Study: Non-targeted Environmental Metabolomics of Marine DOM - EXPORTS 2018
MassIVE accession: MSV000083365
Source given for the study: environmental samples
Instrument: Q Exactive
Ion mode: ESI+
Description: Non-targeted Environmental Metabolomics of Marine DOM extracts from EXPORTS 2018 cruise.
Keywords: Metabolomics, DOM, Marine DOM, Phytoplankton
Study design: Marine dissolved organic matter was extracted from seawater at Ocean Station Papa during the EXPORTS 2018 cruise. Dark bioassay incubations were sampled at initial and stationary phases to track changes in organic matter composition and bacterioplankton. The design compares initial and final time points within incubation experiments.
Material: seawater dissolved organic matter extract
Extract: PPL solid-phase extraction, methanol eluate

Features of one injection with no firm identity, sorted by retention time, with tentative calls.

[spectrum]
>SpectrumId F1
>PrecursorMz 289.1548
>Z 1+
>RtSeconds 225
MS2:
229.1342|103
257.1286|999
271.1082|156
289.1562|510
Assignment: Tentatively COC(=O)c1ccc(C)cc1C1=NC(C)(C(C)C)C(=O)N1 (C16H20N2O3, [M+H]+). Estimated probability 0.62.
Fragment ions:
- 229.1342 C14H17N2O+ (loss of C2H4O2)
- 257.1286 C15H17N2O2+ (loss of CH4O)
- 289.1562 precursor
Possible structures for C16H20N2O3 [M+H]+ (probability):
- COC(=O)c1ccc(C)cc1C1=NC(C)(C(C)C)C(=O)N1: 62%
- Imazamethabenz methyl (meta), COC(=O)c1cc(C)ccc1C1=NC(C)(C(C)C)C(=O)N1: 16%
- Rollipyrrole, C=CC1=C(C)C(=O)NC1(C=C1NC(=O)C(CC)=C1C)OC: 6%
- CCC1=C(C)C(=O)NC1=Cc1[nH]c(C)c(C(=O)OC)c1C: 4%
- something else: 12%

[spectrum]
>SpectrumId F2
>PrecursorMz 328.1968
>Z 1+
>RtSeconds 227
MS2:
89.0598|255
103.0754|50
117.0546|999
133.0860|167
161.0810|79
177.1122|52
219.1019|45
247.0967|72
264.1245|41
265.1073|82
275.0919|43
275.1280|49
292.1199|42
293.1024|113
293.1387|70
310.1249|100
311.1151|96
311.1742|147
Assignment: [M+NH4]+ of C13H26O8; a weak lead is COC(=O)COCCOCCOCCOCCOCCO or something close to it. Estimated probability 0.52.
Fragment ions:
- 89.0598 C4H9O2+
- 103.0754 C5H11O2+
- 117.0546 C5H9O3+
- 133.0860 C6H13O3+ (loss of C7H17NO5)
- 161.0810 C7H13O4+ (loss of C6H17NO4)
- 177.1122 C8H17O4+ (loss of C5H13NO4)
Possible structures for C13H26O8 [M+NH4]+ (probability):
- COC(=O)COCCOCCOCCOCCOCCO: 24%
- something else: 76%

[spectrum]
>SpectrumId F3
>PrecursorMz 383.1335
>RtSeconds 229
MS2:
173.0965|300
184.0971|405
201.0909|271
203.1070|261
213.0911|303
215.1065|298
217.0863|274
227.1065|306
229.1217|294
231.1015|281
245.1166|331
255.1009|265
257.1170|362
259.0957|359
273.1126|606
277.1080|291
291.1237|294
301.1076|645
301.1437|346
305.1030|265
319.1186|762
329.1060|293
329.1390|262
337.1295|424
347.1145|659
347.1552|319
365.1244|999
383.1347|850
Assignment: Ion C18H23O9+, likely [M+H]+ of C18H22O9; structure open. Estimated probability 0.93.
Fragment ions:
- 173.0965 C12H13O+
- 201.0909 C13H13O2+ (loss of C5H10O7)
- 203.1070 C13H15O2+ (loss of C5H8O7)
- 213.0911 C14H13O2+ (loss of C4H10O7)
- 215.1065 C14H15O2+ (loss of C4H8O7)
- 217.0863 C13H13O3+ (loss of C5H10O6)
- 227.1065 C15H15O2+ (loss of C3H8O7)
- 229.1217 C15H17O2+ (loss of C3H6O7)
- 231.1015 C14H15O3+ (loss of C4H8O6)
- 245.1166 C15H17O3+ (loss of C3H6O6)
- 255.1009 C16H15O3+ (loss of C2H8O6)
- 257.1170 C16H17O3+ (loss of C2H6O6)
- 259.0957 C15H15O4+ (loss of C3H8O5)
- 273.1126 C16H17O4+ (loss of C2H6O5)
- 277.1080 C15H17O5+ (loss of C3H6O4)
- 291.1237 C16H19O5+ (loss of C2H4O4)
- 301.1076 C17H17O5+ (loss of CH6O4)
- 305.1030 C16H17O6+ (loss of C2H6O3)
- 319.1186 C17H19O6+ (loss of CH2O2 + H2O)
- 383.1347 precursor

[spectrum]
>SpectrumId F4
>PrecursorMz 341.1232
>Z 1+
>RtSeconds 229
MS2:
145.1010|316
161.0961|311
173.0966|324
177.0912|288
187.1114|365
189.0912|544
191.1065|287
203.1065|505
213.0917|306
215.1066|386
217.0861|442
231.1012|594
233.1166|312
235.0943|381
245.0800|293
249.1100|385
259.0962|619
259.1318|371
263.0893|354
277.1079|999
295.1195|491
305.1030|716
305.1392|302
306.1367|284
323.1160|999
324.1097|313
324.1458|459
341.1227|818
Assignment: Ion C16H21O8+, likely [M+H]+ of C16H20O8; structure open. Estimated probability 0.94.
Fragment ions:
- 145.1010 C11H13+ (loss of C5H8O8)
- 161.0961 C11H13O+ (loss of C5H8O7)
- 173.0966 C12H13O+ (loss of C4H8O7)
- 177.0912 C11H13O2+ (loss of C5H8O6)
- 187.1114 C13H15O+ (loss of C3H6O7)
- 189.0912 C12H13O2+ (loss of C4H8O6)
- 191.1065 C12H15O2+ (loss of C4H6O6)
- 203.1065 C13H15O2+ (loss of C3H6O6)
- 213.0917 C14H13O2+ (loss of C2H8O6)
- 215.1066 C14H15O2+ (loss of C2H6O6)
- 217.0861 C13H13O3+ (loss of C3H8O5)
- 231.1012 C14H15O3+ (loss of C2H6O5)
- 233.1166 C14H17O3+ (loss of C2H4O5)
- 245.0800 C14H13O4+ (loss of C2H8O4)
- 259.0962 C15H15O4+ (loss of CH6O4)
- 277.1079 C15H17O5+ (loss of CH2O2 + H2O)
- 305.1030 C16H17O6+ (loss of 2 H2O)
- 341.1227 precursor

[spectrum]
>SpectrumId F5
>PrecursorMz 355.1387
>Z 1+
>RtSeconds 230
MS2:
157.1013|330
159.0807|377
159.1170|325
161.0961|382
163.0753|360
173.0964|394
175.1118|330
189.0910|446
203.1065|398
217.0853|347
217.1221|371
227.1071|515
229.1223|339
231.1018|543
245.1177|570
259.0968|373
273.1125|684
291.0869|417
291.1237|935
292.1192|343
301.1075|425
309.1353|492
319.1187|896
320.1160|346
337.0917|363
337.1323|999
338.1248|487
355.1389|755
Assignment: Ion C17H23O8+, likely [M+H]+ of C17H22O8; structure open. Estimated probability 0.91.
Fragment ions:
- 157.1013 C12H13+ (loss of C5H10O8)
- 159.0807 C11H11O+ (loss of C6H12O7)
- 159.1170 C12H15+ (loss of C5H8O8)
- 161.0961 C11H13O+ (loss of C6H10O7)
- 163.0753 C10H11O2+ (loss of C7H12O6)
- 173.0964 C12H13O+ (loss of C5H10O7)
- 175.1118 C12H15O+ (loss of C5H8O7)
- 189.0910 C12H13O2+ (loss of C5H10O6)
- 203.1065 C13H15O2+ (loss of C4H8O6)
- 217.0853 C13H13O3+ (loss of C4H10O5)
- 217.1221 C14H17O2+ (loss of C3H6O6)
- 227.1071 C15H15O2+ (loss of C2H8O6)
- 229.1223 C15H17O2+ (loss of C2H6O6)
- 231.1018 C14H15O3+ (loss of C3H8O5)
- 245.1177 C15H17O3+ (loss of C2H6O5)
- 259.0968 C15H15O4+ (loss of C2H8O4)
- 273.1125 C16H17O4+ (loss of CH6O4)
- 291.0869 C15H15O6+ (loss of C2H8O2)
- 291.1237 C16H19O5+ (loss of CH2O2 + H2O)
- 301.1075 C17H17O5+ (loss of 3 H2O)
- 319.1187 C17H19O6+ (loss of 2 H2O)
- 355.1389 precursor

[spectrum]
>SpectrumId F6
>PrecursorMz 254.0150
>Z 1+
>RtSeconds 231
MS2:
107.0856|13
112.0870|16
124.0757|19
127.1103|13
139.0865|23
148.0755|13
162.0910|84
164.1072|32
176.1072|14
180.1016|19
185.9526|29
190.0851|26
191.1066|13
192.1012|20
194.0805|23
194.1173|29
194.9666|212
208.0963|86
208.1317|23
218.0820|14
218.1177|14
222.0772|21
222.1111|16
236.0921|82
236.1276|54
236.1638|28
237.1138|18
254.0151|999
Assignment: Losses from the precursor: C5H8 to 185.9526. Formula: undetermined. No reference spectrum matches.

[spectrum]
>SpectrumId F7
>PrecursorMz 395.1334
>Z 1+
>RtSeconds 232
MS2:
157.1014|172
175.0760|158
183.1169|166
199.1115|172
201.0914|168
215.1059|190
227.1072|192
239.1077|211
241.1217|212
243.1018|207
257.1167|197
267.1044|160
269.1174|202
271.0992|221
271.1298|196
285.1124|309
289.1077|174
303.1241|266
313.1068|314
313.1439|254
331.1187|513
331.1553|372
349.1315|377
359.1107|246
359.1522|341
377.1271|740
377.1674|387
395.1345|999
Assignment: Ion C19H23O9+, likely [M+H]+ of C19H22O9; structure open. Estimated probability 0.87.
Fragment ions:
- 157.1014 C12H13+
- 175.0760 C11H11O2+
- 183.1169 C14H15+
- 199.1115 C14H15O+ (loss of C5H8O8)
- 201.0914 C13H13O2+ (loss of C6H10O7)
- 215.1059 C14H15O2+ (loss of C5H8O7)
- 227.1072 C15H15O2+ (loss of C4H8O7)
- 239.1077 C16H15O2+ (loss of C3H8O7)
- 241.1217 C16H17O2+ (loss of C3H6O7)
- 243.1018 C15H15O3+ (loss of C4H8O6)
- 257.1167 C16H17O3+ (loss of C3H6O6)
- 269.1174 C17H17O3+ (loss of C2H6O6)
- 285.1124 C17H17O4+ (loss of C2H6O5)
- 289.1077 C16H17O5+ (loss of C3H6O4)
- 313.1068 C18H17O5+ (loss of CH6O4)
- 331.1187 C18H19O6+ (loss of CH2O2 + H2O)
- 395.1345 precursor

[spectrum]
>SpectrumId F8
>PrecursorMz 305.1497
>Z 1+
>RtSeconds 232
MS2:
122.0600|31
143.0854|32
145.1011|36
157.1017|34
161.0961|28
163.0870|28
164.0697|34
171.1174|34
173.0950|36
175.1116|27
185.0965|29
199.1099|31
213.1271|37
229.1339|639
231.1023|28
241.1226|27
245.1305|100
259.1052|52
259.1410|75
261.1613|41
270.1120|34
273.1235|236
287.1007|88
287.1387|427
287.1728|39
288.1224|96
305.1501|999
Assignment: Ion C16H21N2O4+, likely [M+H]+ of C16H20N2O4; structure open. This scan alone may not settle the call. Estimated probability 0.82.
Fragment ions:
- 122.0600 C7H8NO+ (loss of C9H13NO3)
- 143.0854 C11H11+ (loss of C5H10N2O4)
- 145.1011 C11H13+ (loss of C5H8N2O4)
- 157.1017 C12H13+ (loss of C4H8N2O4)
- 161.0961 C11H13O+ (loss of C5H8N2O3)
- 163.0870 C9H11N2O+ (loss of C7H10O3)
- 164.0697 C9H10NO2+ (loss of C7H11NO2)
- 171.1174 C13H15+ (loss of C3H6N2O4)
- 175.1116 C12H15O+ (loss of C4H6N2O3)
- 185.0965 C13H13O+ (loss of C3H8N2O3)
- 213.1271 C15H17O+ (loss of CH4N2O3)
- 229.1339 C14H17N2O+ (loss of C2H4O3)
- 231.1023 C14H15O3+ (loss of C2H6N2O)
- 270.1120 C16H16NO3+ (loss of H2O + NH3)
- 273.1235 C15H17N2O3+ (loss of CH4O)
- 287.1387 C16H19N2O3+ (loss of H2O)
- 288.1224 C16H18NO4+ (loss of NH3)
- 305.1501 precursor

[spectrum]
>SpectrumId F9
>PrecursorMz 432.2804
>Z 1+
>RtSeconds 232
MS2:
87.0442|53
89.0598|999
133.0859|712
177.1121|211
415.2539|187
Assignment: [M+NH4]+ of C18H38O10, probably Nonaethylene glycol, OCCOCCOCCOCCOCCOCCOCCOCCOCCO. Likely class: Organooxygen compounds. Estimated probability 0.88.
Fragment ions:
- 87.0442 C4H7O2+
- 89.0598 C4H9O2+ (piece *CCOCCO)
- 133.0859 C6H13O3+ (piece *CCOCCOCCO)
- 177.1121 C8H17O4+ (piece *CCOCCOCCOCCO)
- 415.2539 C18H39O10+ (loss of NH3)
Possible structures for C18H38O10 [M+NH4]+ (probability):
- Nonaethylene glycol, OCCOCCOCCOCCOCCOCCOCCOCCOCCO: 88%
- something else: 12%

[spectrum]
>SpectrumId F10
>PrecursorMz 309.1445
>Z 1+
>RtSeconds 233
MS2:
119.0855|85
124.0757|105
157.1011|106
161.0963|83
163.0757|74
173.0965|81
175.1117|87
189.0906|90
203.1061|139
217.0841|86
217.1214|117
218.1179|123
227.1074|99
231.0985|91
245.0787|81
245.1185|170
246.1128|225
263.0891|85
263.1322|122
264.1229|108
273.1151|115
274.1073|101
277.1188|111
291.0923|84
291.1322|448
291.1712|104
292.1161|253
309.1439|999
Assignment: Ion formula C15H21N2O5+; adduct and structure open. Estimated probability 0.99.
Fragment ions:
- 119.0855 C9H11+ (loss of C6H10N2O5)
- 124.0757 C7H10NO+ (loss of C8H11NO4)
- 157.1011 C12H13+ (loss of C3H8N2O5)
- 161.0963 C11H13O+ (loss of C4H8N2O4)
- 163.0757 C10H11O2+ (loss of C5H10N2O3)
- 173.0965 C12H13O+ (loss of C3H8N2O4)
- 175.1117 C12H15O+ (loss of C3H6N2O4)
- 189.0906 C12H13O2+ (loss of C3H8N2O3)
- 203.1061 C13H15O2+ (loss of C2H6N2O3)
- 218.1179 C13H16NO2+ (loss of C2H5NO3)
- 231.0985 C9H15N2O5+ (loss of C6H6)
- 246.1128 C14H16NO3+ (loss of CH5NO2)
- 264.1229 C14H18NO4+ (loss of CH3NO)
- 274.1073 C15H16NO4+ (loss of H2O + NH3)
- 277.1188 C14H17N2O4+ (loss of CH4O)
- 309.1439 precursor

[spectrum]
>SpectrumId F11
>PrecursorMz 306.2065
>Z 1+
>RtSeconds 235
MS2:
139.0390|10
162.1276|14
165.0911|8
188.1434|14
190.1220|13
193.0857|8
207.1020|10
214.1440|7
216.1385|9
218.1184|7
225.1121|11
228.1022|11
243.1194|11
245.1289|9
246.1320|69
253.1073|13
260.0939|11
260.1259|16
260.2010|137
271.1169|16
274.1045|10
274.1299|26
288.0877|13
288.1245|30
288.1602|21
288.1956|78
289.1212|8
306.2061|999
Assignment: Ion C18H28NO3+, likely [M+H]+ of C18H27NO3; structure open. Estimated probability 0.84.
Fragment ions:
- 139.0390 C7H7O3+ (loss of C11H21N)
- 162.1276 C11H16N+ (loss of C7H12O3)
- 165.0911 C10H13O2+ (loss of C8H15NO)
- 188.1434 C13H18N+ (loss of C5H10O3)
- 190.1220 C12H16NO+ (loss of C6H12O2)
- 193.0857 C11H13O3+ (loss of C7H15N)
- 207.1020 C12H15O3+ (loss of C6H13N)
- 214.1440 C11H20NO3+ (loss of C7H8)
- 216.1385 C14H18NO+ (loss of C4H10O2)
- 218.1184 C13H16NO2+ (loss of C5H12O)
- 260.2010 C17H26NO+ (loss of CH2O2)
- 288.1956 C18H26NO2+ (loss of H2O)
- 306.2061 precursor

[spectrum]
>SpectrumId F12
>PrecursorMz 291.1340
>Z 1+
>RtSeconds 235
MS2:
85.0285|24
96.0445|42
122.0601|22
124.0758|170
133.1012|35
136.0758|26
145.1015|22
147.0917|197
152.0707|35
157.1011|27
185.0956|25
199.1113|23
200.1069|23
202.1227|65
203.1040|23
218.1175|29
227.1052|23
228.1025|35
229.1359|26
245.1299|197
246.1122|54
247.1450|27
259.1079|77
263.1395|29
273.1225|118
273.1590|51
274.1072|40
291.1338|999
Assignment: Ion formula C15H19N2O4+; adduct and structure open. Estimated probability 0.99.
Fragment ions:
- 85.0285 C4H5O2+
- 96.0445 C5H6NO+ (loss of C10H13NO3)
- 122.0601 C7H8NO+ (loss of C8H11NO3)
- 124.0758 C7H10NO+ (loss of C8H9NO3)
- 133.1012 C10H13+ (loss of C5H6N2O4)
- 136.0758 C8H10NO+ (loss of C7H9NO3)
- 145.1015 C11H13+ (loss of C4H6N2O4)
- 147.0917 C9H11N2+ (loss of C6H8O4)
- 152.0707 C8H10NO2+ (loss of C7H9NO2)
- 157.1011 C12H13+ (loss of C3H6N2O4)
- 185.0956 C13H13O+ (loss of C2H6N2O3)
- 199.1113 C14H15O+ (loss of CH4N2O3)
- 200.1069 C13H14NO+ (loss of C2H5NO3)
- 202.1227 C13H16NO+ (loss of C2H3NO3)
- 218.1175 C13H16NO2+ (loss of C2H3NO2)
- 228.1025 C14H14NO2+ (loss of CH5NO2)
- 246.1122 C14H16NO3+ (loss of CH3NO)
- 247.1450 C14H19N2O2+ (loss of CO2)
- 259.1079 C14H15N2O3+ (loss of CH4O)
- 263.1395 C14H19N2O3+ (loss of CO)
- 274.1072 C15H16NO4+ (loss of NH3)
- 291.1338 precursor

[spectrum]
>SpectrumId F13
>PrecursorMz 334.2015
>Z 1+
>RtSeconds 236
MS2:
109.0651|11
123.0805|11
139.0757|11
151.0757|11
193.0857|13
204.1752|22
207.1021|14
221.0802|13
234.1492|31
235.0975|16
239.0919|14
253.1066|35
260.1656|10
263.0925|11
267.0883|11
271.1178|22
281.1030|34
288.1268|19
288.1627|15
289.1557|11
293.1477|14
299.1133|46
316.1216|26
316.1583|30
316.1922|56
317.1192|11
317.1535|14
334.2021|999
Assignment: Ion C19H28NO4+, likely [M+H]+ of C19H27NO4; structure open.

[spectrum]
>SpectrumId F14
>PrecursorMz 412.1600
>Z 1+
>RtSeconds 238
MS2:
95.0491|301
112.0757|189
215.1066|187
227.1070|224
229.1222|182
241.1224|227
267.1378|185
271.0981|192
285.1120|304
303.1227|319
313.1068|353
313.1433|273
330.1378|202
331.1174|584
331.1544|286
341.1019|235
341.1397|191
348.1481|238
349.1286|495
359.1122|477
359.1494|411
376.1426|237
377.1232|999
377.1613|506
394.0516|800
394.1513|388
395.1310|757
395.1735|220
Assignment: Ion C19H26NO9+, likely [M+NH4]+ of C19H22O9; structure open. Estimated probability 0.71.
Fragment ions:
- 95.0491 C6H7O+
- 215.1066 C14H15O2+ (loss of C5H11NO7)
- 227.1070 C15H15O2+ (loss of C4H11NO7)
- 229.1222 C15H17O2+ (loss of C4H9NO7)
- 241.1224 C16H17O2+ (loss of C3H9NO7)
- 267.1378 C18H19O2+ (loss of CH7NO7)
- 285.1120 C17H17O4+ (loss of C2H9NO5)
- 303.1227 C17H19O5+ (loss of C2H7NO4)
- 313.1068 C18H17O5+ (loss of CH9NO4)
- 331.1174 C18H19O6+ (loss of CH7NO3)
- 341.1019 C19H17O6+ (loss of H9NO3)
- 349.1286 C18H21O7+ (loss of CH5NO2)
- 359.1122 C19H19O7+ (loss of 2 H2O + NH3)
- 377.1232 C19H21O8+ (loss of H2O + NH3)

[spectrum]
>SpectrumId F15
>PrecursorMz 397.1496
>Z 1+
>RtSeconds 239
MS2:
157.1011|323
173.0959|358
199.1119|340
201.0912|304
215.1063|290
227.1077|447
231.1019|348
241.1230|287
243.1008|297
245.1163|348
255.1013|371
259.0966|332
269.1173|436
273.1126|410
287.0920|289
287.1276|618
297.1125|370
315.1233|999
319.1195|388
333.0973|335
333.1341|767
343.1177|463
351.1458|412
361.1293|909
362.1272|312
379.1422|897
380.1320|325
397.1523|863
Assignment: Losses from the precursor: 2 H2O to 361.1293, 3 H2O to 343.1177, CH2O2 + H2O to 333.1341. Low-mass fragments fit 173.0959 C12H13O+, 157.1011 C12H13+. Formula: undetermined. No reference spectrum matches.
